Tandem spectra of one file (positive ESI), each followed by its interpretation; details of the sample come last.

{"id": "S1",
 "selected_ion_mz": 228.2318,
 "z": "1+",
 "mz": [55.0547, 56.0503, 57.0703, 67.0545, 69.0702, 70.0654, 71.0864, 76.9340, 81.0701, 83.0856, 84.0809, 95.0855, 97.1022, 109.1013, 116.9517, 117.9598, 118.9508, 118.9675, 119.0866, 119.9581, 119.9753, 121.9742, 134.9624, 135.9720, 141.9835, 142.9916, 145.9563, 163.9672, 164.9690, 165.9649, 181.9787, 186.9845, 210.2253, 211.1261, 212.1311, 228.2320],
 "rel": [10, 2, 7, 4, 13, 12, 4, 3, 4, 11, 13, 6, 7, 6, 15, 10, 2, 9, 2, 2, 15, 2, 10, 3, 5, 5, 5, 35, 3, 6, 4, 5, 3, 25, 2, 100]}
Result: C14H30NO+; most likely C14H29NO as [M+H]+. No structure assigned. Observed at 5.6 min.

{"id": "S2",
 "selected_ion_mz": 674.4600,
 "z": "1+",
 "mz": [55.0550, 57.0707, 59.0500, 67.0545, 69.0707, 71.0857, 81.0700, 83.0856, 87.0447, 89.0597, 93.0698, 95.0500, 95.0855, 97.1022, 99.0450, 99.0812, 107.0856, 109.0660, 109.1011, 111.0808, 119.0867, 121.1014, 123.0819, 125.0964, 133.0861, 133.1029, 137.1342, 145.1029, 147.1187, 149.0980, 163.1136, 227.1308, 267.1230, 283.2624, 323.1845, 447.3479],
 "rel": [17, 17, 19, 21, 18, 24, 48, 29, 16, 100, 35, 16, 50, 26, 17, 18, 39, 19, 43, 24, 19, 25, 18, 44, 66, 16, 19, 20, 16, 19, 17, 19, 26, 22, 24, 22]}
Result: Tentative composition C39H64NO8+. The call may need more than this one scan. (p = 0.55). Observed at 5.6 min.
Peak assignments: m/z 447.3479 C28H47O4+ | m/z 323.1845 C18H27O5+ | m/z 283.2624 C18H35O2+ | m/z 267.1230 C14H19O5+ | m/z 121.1014 C9H13+ | m/z 119.0867 C9H11+ | m/z 111.0808 C7H11O+ | m/z 109.1011 C8H13+ | m/z 109.0660 C7H9O+ | m/z 107.0856 C8H11+ | m/z 99.0812 C6H11O+ | m/z 99.0450 C5H7O2+ | m/z 97.1022 C7H13+ | m/z 95.0855 C7H11+ | m/z 95.0500 C6H7O+ | m/z 93.0698 C7H9+ | m/z 87.0447 C4H7O2+ | m/z 83.0856 C6H11+ | m/z 81.0700 C6H9+ | m/z 71.0857 C5H11+ | m/z 69.0707 C5H9+ | m/z 67.0545 C5H7+ | m/z 59.0500 C3H7O+ | m/z 57.0707 C4H9+ | m/z 55.0550 C4H7+
Ranked candidates for C39H60O8 [M+NH4]+: CC(C)(C)c1cc(CCC(=O)OCC(CO)(CO)COC(=O)CCc2cc(C(C)(C)C)c(O)c(C(C)(C)C)c2)cc(C(C)(C)C)c1O (30%) | something else (70%)

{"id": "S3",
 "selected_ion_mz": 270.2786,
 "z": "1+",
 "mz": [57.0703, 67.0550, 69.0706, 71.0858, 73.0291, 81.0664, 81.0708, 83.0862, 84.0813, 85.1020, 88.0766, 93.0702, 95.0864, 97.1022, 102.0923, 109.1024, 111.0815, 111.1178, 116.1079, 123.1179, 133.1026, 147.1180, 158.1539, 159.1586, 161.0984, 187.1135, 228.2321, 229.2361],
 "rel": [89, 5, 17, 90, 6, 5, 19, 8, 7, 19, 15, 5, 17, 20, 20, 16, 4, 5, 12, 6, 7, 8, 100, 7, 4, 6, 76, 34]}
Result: Precursor loses C3H6 to 228.2321. Ranked ion formulas (unconfirmed): C17H36NO+, score 0.72. If right, neutral C17H35NO, [M+H]+. If C17H36NO+: fragments: 228.2321 C14H30NO+, 158.1539 C9H20NO+, 123.1179 C9H15+, 116.1079 C6H14NO+, 111.1178 C8H15+, 111.0815 C7H11O+, 109.1024 C8H13+, 102.0923 C5H12NO+, 97.1022 C7H13+, 95.0864 C7H11+, 93.0702 C7H9+, 88.0766 C4H10NO+, 85.1020 C6H13+, 84.0813 C5H10N+, 83.0862 C6H11+, 81.0708 C6H9+, 71.0858 C5H11+, 69.0706 C5H9+, 67.0550 C5H7+, 57.0703 C4H9+. Observed at 5.6 min.

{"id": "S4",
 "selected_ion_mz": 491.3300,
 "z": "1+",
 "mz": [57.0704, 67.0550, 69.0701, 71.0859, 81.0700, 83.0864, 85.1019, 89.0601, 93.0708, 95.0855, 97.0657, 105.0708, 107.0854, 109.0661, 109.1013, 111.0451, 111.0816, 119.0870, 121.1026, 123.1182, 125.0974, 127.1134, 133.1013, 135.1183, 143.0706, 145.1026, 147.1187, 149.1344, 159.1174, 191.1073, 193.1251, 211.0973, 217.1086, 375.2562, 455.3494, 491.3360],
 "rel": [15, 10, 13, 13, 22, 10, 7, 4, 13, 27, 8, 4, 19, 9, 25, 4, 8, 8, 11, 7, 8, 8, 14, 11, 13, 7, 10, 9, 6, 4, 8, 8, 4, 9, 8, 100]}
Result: C27H48NaO6+; most likely C27H48O6 as [M+Na]+. No structure assigned. This ion alone may not settle the call. (p = 0.79). Observed at 5.6 min.
Peak assignments: m/z 491.3360 C27H48NaO6+ (precursor) | m/z 217.1086 C10H17O5+ | m/z 211.0973 C11H15O4+ | m/z 191.1073 C12H15O2+ | m/z 159.1174 C12H15+ | m/z 143.0706 C7H11O3+ | m/z 133.1013 C10H13+ | m/z 123.1182 C9H15+ | m/z 111.0816 C7H11O+ | m/z 111.0451 C6H7O2+ | m/z 109.1013 C8H13+ | m/z 109.0661 C7H9O+ | m/z 107.0854 C8H11+ | m/z 105.0708 C8H9+ | m/z 97.0657 C6H9O+ | m/z 95.0855 C7H11+ | m/z 93.0708 C7H9+ | m/z 85.1019 C6H13+ | m/z 83.0864 C6H11+ | m/z 81.0700 C6H9+ | m/z 71.0859 C5H11+ | m/z 69.0701 C5H9+ | m/z 67.0550 C5H7+ | m/z 57.0704 C4H9+

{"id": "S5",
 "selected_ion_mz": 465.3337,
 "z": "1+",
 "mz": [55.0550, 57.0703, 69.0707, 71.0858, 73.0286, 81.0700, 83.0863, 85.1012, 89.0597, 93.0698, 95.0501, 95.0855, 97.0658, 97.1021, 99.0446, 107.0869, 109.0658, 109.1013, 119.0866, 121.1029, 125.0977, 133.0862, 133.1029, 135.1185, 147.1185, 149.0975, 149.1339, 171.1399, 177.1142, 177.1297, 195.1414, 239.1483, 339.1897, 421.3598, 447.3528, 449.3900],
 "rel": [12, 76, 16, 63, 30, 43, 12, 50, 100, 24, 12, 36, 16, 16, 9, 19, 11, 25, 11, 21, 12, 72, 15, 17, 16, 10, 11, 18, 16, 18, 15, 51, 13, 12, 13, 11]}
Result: By mass alone: 119.0866 C9H11+, 109.1013 C8H13+, 109.0658 C7H9O+, 107.0869 C8H11+, 97.1021 C7H13+, 97.0658 C6H9O+, 95.0855 C7H11+, 95.0501 C6H7O+, 93.0698 C7H9+, 89.0597 C4H9O2+, 85.1012 C6H13+, 83.0863 C6H11+, 81.0700 C6H9+, 73.0286 C3H5O2+, 71.0858 C5H11+, 69.0707 C5H9+, 57.0703 C4H9+, 55.0550 C4H7+. Often a marker: 89.0597 (polyethylene glycol unit); isomers are possible. Observed at 5.6 min.

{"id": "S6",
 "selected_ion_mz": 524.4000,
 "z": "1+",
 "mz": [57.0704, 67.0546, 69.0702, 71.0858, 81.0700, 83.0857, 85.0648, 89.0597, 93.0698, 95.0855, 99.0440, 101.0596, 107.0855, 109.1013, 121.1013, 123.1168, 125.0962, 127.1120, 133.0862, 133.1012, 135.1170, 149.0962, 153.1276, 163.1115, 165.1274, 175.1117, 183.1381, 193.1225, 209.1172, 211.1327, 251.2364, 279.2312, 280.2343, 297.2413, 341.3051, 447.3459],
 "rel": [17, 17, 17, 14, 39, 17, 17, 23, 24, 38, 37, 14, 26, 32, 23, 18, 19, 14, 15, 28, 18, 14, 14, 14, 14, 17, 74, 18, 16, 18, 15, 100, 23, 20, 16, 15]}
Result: By mass alone: 135.1170 C10H15+, 133.1012 C10H13+, 123.1168 C9H15+, 121.1013 C9H13+, 109.1013 C8H13+, 107.0855 C8H11+, 95.0855 C7H11+, 93.0698 C7H9+, 89.0597 C4H9O2+, 83.0857 C6H11+, 81.0700 C6H9+, 71.0858 C5H11+, 69.0702 C5H9+, 67.0546 C5H7+, 57.0704 C4H9+. Often a marker: 89.0597 (polyethylene glycol unit); isomers are possible. Observed at 5.6 min.

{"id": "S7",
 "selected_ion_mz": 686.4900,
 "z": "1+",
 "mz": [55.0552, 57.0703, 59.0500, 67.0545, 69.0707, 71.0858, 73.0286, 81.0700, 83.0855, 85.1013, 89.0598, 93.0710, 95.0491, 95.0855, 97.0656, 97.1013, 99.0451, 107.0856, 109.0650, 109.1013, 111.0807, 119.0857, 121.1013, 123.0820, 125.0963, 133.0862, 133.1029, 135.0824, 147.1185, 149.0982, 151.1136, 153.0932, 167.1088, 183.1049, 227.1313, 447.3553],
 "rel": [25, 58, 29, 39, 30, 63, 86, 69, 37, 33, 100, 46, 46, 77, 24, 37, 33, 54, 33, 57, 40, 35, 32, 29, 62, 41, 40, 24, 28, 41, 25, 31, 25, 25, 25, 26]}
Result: By mass alone: 121.1013 C9H13+, 119.0857 C9H11+, 109.1013 C8H13+, 107.0856 C8H11+, 99.0451 C5H7O2+, 97.1013 C7H13+, 97.0656 C6H9O+, 95.0855 C7H11+, 93.0710 C7H9+, 89.0598 C4H9O2+, 85.1013 C6H13+, 83.0855 C6H11+, 81.0700 C6H9+, 73.0286 C3H5O2+, 71.0858 C5H11+, 69.0707 C5H9+, 67.0545 C5H7+, 59.0500 C3H7O+, 57.0703 C4H9+, 55.0552 C4H7+. Often a marker: 89.0598 (polyethylene glycol unit); isomers are possible. Observed at 5.6 min.

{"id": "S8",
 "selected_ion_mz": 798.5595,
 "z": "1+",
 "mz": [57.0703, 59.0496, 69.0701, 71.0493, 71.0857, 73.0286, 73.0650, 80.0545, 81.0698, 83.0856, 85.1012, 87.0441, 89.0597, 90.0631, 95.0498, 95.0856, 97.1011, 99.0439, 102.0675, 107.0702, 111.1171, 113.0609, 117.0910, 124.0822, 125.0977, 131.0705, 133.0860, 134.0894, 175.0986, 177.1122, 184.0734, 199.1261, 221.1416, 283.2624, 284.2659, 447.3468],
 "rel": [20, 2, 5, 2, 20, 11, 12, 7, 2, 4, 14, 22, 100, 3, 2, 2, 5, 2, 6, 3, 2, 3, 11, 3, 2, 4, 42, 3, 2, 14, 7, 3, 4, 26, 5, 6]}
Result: Composition C44H81NO9P+; not identified further. Likely class: Glycerophospholipids. A better scan would help confirm this. (p = 0.90). Observed at 5.6 min.
Peak assignments: m/z 447.3468 C28H47O4+ | m/z 283.2624 C18H35O2+ | m/z 184.0734 C5H15NO4P+ | m/z 117.0910 C6H13O2+ | m/z 97.1011 C7H13+ | m/z 87.0441 C4H7O2+ | m/z 85.1012 C6H13+ | m/z 83.0856 C6H11+ | m/z 73.0650 C4H9O+ | m/z 73.0286 C3H5O2+ | m/z 71.0857 C5H11+ | m/z 69.0701 C5H9+ | m/z 57.0703 C4H9+

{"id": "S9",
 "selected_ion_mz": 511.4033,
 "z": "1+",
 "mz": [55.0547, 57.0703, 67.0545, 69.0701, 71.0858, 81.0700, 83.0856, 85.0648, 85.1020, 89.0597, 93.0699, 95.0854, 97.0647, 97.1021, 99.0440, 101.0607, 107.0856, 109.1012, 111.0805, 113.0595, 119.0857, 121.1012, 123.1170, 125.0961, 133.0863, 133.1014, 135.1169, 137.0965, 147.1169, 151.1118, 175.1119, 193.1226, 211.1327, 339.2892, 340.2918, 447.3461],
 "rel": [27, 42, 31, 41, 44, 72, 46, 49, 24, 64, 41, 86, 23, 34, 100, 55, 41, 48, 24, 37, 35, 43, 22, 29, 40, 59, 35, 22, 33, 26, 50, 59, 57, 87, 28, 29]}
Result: By mass alone: 147.1169 C11H15+, 135.1169 C10H15+, 133.1014 C10H13+, 123.1170 C9H15+, 121.1012 C9H13+, 119.0857 C9H11+, 109.1012 C8H13+, 107.0856 C8H11+, 101.0607 C5H9O2+, 97.1021 C7H13+, 95.0854 C7H11+, 93.0699 C7H9+, 89.0597 C4H9O2+, 85.1020 C6H13+, 83.0856 C6H11+, 81.0700 C6H9+, 71.0858 C5H11+, 69.0701 C5H9+, 67.0545 C5H7+, 57.0703 C4H9+, 55.0547 C4H7+. Often a marker: 89.0597 (polyethylene glycol unit); isomers are possible. Observed at 5.6 min.

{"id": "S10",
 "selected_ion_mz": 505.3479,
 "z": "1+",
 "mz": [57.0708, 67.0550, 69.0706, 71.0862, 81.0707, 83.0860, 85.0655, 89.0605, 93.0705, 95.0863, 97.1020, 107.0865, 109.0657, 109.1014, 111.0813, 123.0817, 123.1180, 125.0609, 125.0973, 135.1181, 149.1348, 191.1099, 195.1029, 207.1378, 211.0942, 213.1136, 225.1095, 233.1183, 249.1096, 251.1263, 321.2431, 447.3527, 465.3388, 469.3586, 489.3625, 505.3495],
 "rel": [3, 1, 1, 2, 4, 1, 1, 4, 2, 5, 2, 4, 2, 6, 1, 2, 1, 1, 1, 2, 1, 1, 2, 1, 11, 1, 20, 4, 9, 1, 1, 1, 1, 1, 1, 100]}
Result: C28H50NaO6+; most likely C28H50O6 as [M+Na]+. No structure assigned. A better scan would help confirm this. (p = 0.90). Observed at 5.7 min.
Peak assignments: m/z 505.3495 C28H50NaO6+ (precursor) | m/z 321.2431 C20H33O3+ | m/z 249.1096 C12H18NaO4+ | m/z 233.1183 C14H17O3+ | m/z 225.1095 C10H18NaO4+ | m/z 213.1136 C11H17O4+ | m/z 211.0942 C9H16NaO4+ | m/z 207.1378 C13H19O2+ | m/z 195.1029 C11H15O3+ | m/z 135.1181 C10H15+ | m/z 125.0609 C7H9O2+ | m/z 123.1180 C9H15+ | m/z 123.0817 C8H11O+ | m/z 111.0813 C7H11O+ | m/z 109.1014 C8H13+ | m/z 109.0657 C7H9O+ | m/z 107.0865 C8H11+ | m/z 97.1020 C7H13+ | m/z 95.0863 C7H11+ | m/z 93.0705 C7H9+ | m/z 85.0655 C5H9O+ | m/z 83.0860 C6H11+ | m/z 81.0707 C6H9+ | m/z 71.0862 C5H11+ | m/z 69.0706 C5H9+ | m/z 67.0550 C5H7+ | m/z 57.0708 C4H9+

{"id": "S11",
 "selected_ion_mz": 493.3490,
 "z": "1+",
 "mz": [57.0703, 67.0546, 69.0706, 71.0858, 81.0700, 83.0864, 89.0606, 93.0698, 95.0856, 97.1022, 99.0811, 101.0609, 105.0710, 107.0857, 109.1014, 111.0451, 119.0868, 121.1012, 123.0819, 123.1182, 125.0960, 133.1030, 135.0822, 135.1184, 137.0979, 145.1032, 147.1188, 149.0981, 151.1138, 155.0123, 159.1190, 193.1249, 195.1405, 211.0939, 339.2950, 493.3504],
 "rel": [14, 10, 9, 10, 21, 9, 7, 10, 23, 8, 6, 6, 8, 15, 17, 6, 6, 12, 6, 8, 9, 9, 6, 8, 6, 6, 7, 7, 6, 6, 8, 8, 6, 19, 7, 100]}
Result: By mass alone: 123.1182 C9H15+, 121.1012 C9H13+, 111.0451 C6H7O2+, 109.1014 C8H13+, 107.0857 C8H11+, 105.0710 C8H9+, 101.0609 C5H9O2+, 97.1022 C7H13+, 95.0856 C7H11+, 93.0698 C7H9+, 89.0606 C4H9O2+, 83.0864 C6H11+, 81.0700 C6H9+, 71.0858 C5H11+, 69.0706 C5H9+, 67.0546 C5H7+, 57.0703 C4H9+. Often a marker: 89.0606 (polyethylene glycol unit); isomers are possible. Observed at 5.6 min.

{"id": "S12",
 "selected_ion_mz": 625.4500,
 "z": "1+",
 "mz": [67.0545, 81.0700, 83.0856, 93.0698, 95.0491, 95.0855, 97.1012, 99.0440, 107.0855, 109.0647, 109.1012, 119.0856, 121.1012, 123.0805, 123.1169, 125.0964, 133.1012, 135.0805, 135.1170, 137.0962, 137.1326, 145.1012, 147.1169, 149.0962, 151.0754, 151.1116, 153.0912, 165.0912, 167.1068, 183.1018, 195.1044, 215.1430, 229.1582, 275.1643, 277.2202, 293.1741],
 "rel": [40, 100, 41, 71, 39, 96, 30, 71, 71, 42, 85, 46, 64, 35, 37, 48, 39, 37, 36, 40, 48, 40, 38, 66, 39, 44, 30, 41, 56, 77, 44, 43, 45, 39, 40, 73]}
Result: Tentative composition C32H65O11+. This ion alone may not settle the call. (p = 0.80). Observed at 5.6 min.
Peak assignments: m/z 293.1741 C17H25O4+ | m/z 275.1643 C17H23O3+ | m/z 229.1582 C16H21O+ | m/z 215.1430 C15H19O+ | m/z 183.1018 C10H15O3+ | m/z 167.1068 C10H15O2+ | m/z 165.0912 C10H13O2+ | m/z 153.0912 C9H13O2+ | m/z 151.1116 C10H15O+ | m/z 151.0754 C9H11O2+ | m/z 149.0962 C10H13O+ | m/z 147.1169 C11H15+ | m/z 145.1012 C11H13+ | m/z 137.1326 C10H17+ | m/z 137.0962 C9H13O+ | m/z 135.1170 C10H15+ | m/z 135.0805 C9H11O+ | m/z 133.1012 C10H13+ | m/z 123.1169 C9H15+ | m/z 123.0805 C8H11O+ | m/z 121.1012 C9H13+ | m/z 119.0856 C9H11+ | m/z 109.1012 C8H13+ | m/z 109.0647 C7H9O+ | m/z 107.0855 C8H11+ | m/z 99.0440 C5H7O2+ | m/z 97.1012 C7H13+ | m/z 95.0855 C7H11+ | m/z 95.0491 C6H7O+ | m/z 93.0698 C7H9+ | m/z 83.0856 C6H11+ | m/z 81.0700 C6H9+ | m/z 67.0545 C5H7+

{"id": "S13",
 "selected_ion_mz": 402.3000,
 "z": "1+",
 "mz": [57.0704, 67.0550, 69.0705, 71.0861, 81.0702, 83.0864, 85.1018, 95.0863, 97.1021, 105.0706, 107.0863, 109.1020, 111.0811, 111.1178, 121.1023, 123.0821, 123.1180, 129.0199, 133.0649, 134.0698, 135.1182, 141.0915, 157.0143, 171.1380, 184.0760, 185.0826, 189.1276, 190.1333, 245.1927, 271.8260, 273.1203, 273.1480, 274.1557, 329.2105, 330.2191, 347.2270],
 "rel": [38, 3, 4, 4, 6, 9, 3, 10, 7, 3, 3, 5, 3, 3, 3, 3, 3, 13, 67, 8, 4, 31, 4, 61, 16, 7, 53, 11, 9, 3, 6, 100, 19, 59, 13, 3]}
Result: Ranked ion formulas (unconfirmed): C25H40NO3+, score 0.73. If C25H40NO3+: fragment formulas: 329.2105 C21H29O3+, 273.1480 C17H21O3+, 189.1276 C13H17O+, 184.0760 C12H10NO+, 171.1380 C10H19O2+, 141.0915 C8H13O2+, 133.0649 C9H9O+, 109.1020 C8H13+, 97.1021 C7H13+, 95.0863 C7H11+, 83.0864 C6H11+, 81.0702 C6H9+, 71.0861 C5H11+, 69.0705 C5H9+, 57.0704 C4H9+. Observed at 5.6 min.

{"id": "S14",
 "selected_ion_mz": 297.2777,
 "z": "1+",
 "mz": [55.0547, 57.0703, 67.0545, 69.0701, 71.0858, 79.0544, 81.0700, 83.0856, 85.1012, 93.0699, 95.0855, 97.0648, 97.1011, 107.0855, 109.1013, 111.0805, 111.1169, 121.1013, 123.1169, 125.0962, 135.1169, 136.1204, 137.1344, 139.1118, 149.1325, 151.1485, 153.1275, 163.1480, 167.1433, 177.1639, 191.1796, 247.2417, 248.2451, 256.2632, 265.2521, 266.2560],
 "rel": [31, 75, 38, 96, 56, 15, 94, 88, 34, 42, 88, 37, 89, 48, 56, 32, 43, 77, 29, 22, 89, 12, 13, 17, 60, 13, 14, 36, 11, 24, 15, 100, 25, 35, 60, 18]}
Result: A weak lead: FA 18:1 methyl ester, C19H36O2, [M+H]+. (p = 0.65). Observed at 5.6 min.
Peak assignments: m/z 265.2521 C18H33O+ | m/z 247.2417 C18H31+ | m/z 167.1433 C11H19O+ | m/z 163.1480 C12H19+ | m/z 153.1275 C10H17O+ | m/z 151.1485 C11H19+ | m/z 149.1325 C11H17+ | m/z 139.1118 C9H15O+ | m/z 135.1169 C10H15+ | m/z 123.1169 C9H15+ | m/z 121.1013 C9H13+ | m/z 111.1169 C8H15+ | m/z 111.0805 C7H11O+ | m/z 109.1013 C8H13+ | m/z 107.0855 C8H11+ | m/z 97.1011 C7H13+ | m/z 97.0648 C6H9O+ | m/z 95.0855 C7H11+ | m/z 93.0699 C7H9+ | m/z 85.1012 C6H13+ | m/z 83.0856 C6H11+ | m/z 81.0700 C6H9+ | m/z 79.0544 C6H7+ | m/z 71.0858 C5H11+ | m/z 69.0701 C5H9+ | m/z 67.0545 C5H7+ | m/z 57.0703 C4H9+ | m/z 55.0547 C4H7+

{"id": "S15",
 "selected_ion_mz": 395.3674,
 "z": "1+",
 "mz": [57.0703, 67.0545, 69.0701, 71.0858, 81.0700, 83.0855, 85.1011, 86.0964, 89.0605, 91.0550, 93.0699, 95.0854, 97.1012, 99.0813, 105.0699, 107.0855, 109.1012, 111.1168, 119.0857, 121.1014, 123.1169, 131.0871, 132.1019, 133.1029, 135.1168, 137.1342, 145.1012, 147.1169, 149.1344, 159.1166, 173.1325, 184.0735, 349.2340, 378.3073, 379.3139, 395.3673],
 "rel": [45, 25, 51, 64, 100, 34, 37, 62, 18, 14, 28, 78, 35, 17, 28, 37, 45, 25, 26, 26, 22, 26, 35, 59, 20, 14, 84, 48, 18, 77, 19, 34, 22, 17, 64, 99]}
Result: By mass alone: 173.1325 C13H17+, 159.1166 C12H15+, 147.1169 C11H15+, 145.1012 C11H13+, 135.1168 C10H15+, 123.1169 C9H15+, 121.1014 C9H13+, 119.0857 C9H11+, 111.1168 C8H15+, 109.1012 C8H13+, 107.0855 C8H11+, 105.0699 C8H9+, 99.0813 C6H11O+, 97.1012 C7H13+, 95.0854 C7H11+, 93.0699 C7H9+, 91.0550 C7H7+, 89.0605 C4H9O2+, 86.0964 C5H12N+, 85.1011 C6H13+, 83.0855 C6H11+, 81.0700 C6H9+, 71.0858 C5H11+, 69.0701 C5H9+, 67.0545 C5H7+, 57.0703 C4H9+. Often a marker: 89.0605 (polyethylene glycol unit); isomers are possible. Observed at 5.6 min.

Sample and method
Organism or sample type: Homo sapiens
Acquired on: Q Exactive
Preparation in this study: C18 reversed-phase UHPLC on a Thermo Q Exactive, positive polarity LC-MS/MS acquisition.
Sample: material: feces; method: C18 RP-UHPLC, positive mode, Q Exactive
Data set: ONR HumanStudy
